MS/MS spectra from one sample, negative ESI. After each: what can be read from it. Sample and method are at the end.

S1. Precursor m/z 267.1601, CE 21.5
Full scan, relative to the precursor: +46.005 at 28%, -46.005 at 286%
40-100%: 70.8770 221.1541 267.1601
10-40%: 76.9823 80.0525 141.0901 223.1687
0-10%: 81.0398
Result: Composition C15H23O4-; not identified further. This scan alone may not settle the call. Observed at 1.6 min.

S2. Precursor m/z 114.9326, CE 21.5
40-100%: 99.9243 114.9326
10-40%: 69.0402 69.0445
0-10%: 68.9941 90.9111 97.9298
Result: Likely inorganic or metal-containing ion. This scan alone may not settle the call. Observed at 1.6 min.

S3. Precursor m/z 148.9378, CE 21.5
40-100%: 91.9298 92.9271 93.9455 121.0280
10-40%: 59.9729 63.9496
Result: Likely inorganic or metal-containing ion. The spectrum may be mixed. Observed at 1.6 min.

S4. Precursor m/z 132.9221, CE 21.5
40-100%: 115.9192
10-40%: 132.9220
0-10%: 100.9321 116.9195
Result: Likely inorganic or metal-containing ion. This scan alone may not settle the call. Observed at 1.6 min.

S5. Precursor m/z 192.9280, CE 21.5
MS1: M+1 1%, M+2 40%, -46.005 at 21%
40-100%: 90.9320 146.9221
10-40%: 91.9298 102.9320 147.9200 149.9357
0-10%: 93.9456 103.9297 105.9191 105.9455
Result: Likely inorganic or metal-containing ion. Observed at 1.6 min.

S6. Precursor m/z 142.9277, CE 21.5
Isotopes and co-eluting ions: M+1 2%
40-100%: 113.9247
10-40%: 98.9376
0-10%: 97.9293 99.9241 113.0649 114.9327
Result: Likely inorganic or metal-containing ion. Observed at 1.6 min.

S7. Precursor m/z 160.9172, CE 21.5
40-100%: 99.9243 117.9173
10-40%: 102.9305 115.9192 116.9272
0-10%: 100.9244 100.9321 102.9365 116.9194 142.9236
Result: Likely inorganic or metal-containing ion. The spectrum may be mixed. Observed at 1.7 min.

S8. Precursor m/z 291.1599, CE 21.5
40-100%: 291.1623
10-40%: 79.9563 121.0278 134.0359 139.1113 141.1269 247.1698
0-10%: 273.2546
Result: Best ion formula, uncertain: C17H23O4-. This scan alone may not settle the call. The spectrum may be mixed. Observed at 1.7 min.

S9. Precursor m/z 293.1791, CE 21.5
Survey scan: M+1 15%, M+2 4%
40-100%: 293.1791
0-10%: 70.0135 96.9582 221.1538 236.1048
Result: Tentatively Myristyl sulfate, CCCCCCCCCCCCCCOS(=O)(=O)O or a related isomer (C14H30O4S, [M-H]-). Observed at 1.7 min.

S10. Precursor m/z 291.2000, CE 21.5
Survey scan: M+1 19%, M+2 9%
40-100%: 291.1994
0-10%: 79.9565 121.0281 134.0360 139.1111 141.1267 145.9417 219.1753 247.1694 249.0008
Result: Best ion formula, uncertain: C15H31O3S-. Observed at 1.7 min.

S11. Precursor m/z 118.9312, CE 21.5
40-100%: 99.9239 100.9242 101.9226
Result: Likely inorganic or metal-containing ion. The spectrum may be mixed. Observed at 1.7 min.

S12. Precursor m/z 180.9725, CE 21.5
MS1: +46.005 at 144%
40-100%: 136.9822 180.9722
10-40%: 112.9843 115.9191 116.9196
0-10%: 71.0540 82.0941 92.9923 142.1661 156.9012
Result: Likely inorganic or metal-containing ion. Observed at 1.7 min.

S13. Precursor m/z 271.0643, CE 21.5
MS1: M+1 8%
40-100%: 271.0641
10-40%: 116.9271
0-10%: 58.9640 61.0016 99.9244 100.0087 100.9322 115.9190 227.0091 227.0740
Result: Likely inorganic or metal-containing ion. Observed at 1.7 min.

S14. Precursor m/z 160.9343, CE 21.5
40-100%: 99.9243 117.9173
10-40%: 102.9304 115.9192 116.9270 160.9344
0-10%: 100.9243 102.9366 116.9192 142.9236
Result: Likely inorganic or metal-containing ion. The spectrum may be mixed. Observed at 1.7 min.

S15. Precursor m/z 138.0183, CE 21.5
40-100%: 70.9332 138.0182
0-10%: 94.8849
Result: Likely inorganic or metal-containing ion. This scan alone may not settle the call. Observed at 1.7 min.

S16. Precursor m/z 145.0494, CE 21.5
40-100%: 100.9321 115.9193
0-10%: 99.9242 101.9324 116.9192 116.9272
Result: Likely inorganic or metal-containing ion. The spectrum may be mixed. Observed at 1.7 min.

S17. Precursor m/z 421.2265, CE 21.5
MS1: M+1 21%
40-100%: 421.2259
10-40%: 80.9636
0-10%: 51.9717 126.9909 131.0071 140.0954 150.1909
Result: [M-H]- of C20H38O7S; best candidate, uncertain: Docusate, CCCCC(CC)COC(=O)CC(C(=O)OCC(CC)CCCC)S(=O)(=O)O. Observed at 1.7 min.

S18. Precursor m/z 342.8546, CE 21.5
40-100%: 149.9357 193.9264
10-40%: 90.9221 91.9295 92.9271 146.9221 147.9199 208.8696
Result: Likely inorganic or metal-containing ion. Observed at 1.7 min.

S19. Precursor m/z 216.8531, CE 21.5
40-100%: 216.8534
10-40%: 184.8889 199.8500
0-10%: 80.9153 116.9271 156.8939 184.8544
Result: Likely inorganic or metal-containing ion. Observed at 1.7 min.

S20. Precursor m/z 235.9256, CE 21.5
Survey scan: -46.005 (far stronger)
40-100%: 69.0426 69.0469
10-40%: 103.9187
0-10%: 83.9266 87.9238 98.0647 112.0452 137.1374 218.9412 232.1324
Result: Likely inorganic or metal-containing ion. This scan alone may not settle the call. Observed at 1.7 min.

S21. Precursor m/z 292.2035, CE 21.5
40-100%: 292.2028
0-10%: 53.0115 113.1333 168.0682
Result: Best ion formula, uncertain: C15H31O3S-. What was isolated is the M+1 isotope of that ion. Observed at 1.7 min.

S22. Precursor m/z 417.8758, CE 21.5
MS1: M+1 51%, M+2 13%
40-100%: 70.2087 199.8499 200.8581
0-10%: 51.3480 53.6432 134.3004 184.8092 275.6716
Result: Likely inorganic or metal-containing ion. This scan alone may not settle the call. Observed at 1.7 min.

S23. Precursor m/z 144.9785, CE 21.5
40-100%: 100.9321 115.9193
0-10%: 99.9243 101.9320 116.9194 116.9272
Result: Likely inorganic or metal-containing ion. The spectrum may be mixed. Observed at 1.7 min.

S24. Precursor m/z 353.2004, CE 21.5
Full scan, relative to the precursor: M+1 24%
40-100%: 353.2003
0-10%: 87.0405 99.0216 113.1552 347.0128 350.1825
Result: Best ion formula, uncertain: C16H33O6S-. Another ion of the same compound would help confirm this. Observed at 1.8 min.

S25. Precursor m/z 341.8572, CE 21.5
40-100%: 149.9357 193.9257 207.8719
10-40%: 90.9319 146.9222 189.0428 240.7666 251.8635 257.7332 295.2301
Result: Likely inorganic or metal-containing ion. Observed at 1.8 min.

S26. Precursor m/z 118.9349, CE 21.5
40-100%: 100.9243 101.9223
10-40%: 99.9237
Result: Likely inorganic or metal-containing ion. This scan alone may not settle the call. The spectrum may be mixed. Observed at 1.8 min.

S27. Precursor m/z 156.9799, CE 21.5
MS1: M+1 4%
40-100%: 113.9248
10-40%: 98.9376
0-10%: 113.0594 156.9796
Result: Likely inorganic or metal-containing ion. Observed at 1.8 min.

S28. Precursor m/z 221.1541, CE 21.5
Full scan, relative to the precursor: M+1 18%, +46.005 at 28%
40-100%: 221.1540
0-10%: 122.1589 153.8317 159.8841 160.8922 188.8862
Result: Likely inorganic or metal-containing ion. This scan alone may not settle the call. Observed at 1.8 min.

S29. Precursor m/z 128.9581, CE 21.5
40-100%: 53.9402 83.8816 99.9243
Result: Likely inorganic or metal-containing ion. This scan alone may not settle the call. The spectrum may be mixed. Observed at 1.8 min.

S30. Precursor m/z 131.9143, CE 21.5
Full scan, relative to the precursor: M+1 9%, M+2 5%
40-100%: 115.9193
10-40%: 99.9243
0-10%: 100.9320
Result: Likely inorganic or metal-containing ion. This scan alone may not settle the call. Observed at 1.8 min.

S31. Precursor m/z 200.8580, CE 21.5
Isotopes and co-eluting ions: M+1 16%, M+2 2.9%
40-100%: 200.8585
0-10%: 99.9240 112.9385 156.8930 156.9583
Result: Likely inorganic or metal-containing ion. This scan alone may not settle the call. Observed at 1.8 min.

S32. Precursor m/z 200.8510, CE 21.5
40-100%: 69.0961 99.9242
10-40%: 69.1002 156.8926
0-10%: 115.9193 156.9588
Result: Likely inorganic or metal-containing ion. This scan alone may not settle the call. The spectrum may be mixed. Observed at 1.8 min.

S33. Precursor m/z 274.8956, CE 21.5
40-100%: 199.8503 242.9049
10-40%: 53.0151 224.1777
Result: Likely inorganic or metal-containing ion. Observed at 1.8 min.

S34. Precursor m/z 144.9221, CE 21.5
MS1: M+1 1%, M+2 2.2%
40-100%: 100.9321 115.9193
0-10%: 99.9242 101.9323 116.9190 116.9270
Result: Likely inorganic or metal-containing ion. Observed at 1.8 min.

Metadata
Organism or sample type: Solanum lycopersicum
Mass spectrometer: Thermo Q Exactive Plus Orbitrap
Preparation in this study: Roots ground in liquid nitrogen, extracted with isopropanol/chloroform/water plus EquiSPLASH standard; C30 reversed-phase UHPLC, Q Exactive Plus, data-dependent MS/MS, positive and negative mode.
Strain: Moneymaker
Extract: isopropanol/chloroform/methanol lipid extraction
Material: roots
Treatment: hypoxia (48 h waterlogging)
Method: C30 reversed phase, negative mode
Data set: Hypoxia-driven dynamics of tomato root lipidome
